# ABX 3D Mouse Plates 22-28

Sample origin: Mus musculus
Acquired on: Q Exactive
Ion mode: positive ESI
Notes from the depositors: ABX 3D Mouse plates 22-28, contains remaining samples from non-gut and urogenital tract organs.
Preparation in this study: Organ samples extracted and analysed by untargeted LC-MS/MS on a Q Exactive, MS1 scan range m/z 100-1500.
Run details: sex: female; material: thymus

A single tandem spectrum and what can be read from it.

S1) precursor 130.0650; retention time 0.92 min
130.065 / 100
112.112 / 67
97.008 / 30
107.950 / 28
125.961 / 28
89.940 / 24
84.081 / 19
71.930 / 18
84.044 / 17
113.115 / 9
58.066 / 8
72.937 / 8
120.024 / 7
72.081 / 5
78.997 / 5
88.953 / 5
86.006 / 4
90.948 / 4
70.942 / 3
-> Tentative composition C9H8N+. This scan alone may not settle the call. Much of the strong signal is not assigned to this ion.
